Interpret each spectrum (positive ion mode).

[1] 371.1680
58.9636|1.73,
105.0334|19.43 <C7H5O+>,
113.0236|1.81 <C5H5O3+>,
123.0437|2.33 <C7H7O2+>,
141.0185|2.15 <C6H5O4+>,
179.0667|4.65,
191.1051|1.98 <C10H16NaO2+>,
197.0810|2.92 <C10H13O4+>,
203.0549|3.75 <C8H11O6+>,
207.0625|2.81 <C9H12NaO4+>,
209.1143|5.90 <C10H18NaO3+>,
341.1632|3.02,
369.1495|3.02,
371.1672|100.00 <precursor>
ID: Best ion formula, uncertain: C16H28NaO8+. This scan alone may not settle the call. Observed at 3.3 min.

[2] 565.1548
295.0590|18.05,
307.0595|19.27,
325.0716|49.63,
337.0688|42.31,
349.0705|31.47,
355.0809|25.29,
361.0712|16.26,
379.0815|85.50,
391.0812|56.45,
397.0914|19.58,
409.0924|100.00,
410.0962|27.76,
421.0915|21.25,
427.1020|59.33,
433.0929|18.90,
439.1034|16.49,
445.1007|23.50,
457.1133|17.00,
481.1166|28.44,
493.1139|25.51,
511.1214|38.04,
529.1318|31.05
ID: Composition C26H29O14+; not identified further. Observed at 3.2 min.

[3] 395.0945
105.0332|8.09 <C7H5O+>,
163.0405|5.44,
179.0722|4.80,
215.0239|5.62,
216.0853|8.34,
219.0277|5.06,
219.0649|18.02 <C12H11O4+>,
261.0735|6.45 <C12H14NaO5+>,
395.0934|100.00 <precursor>
ID: Best ion formula, uncertain: C16H20NaO10+. Observed at 3.3 min.
Chance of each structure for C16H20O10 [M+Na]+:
- O=C(OCC(O)COC1OC(C(=O)O)C(O)C(O)C1O)c1ccccc1 (0.28)
- not listed (0.72)

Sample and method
Source given for the study: food metagenome
Instrument: maXis
Material: food
Method: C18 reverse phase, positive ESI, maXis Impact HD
Extract: ethanol-water
Title: GFOP - Food - Plate1-26;28
Tags: Food, Global FoodOmics, GFOP, Beverage
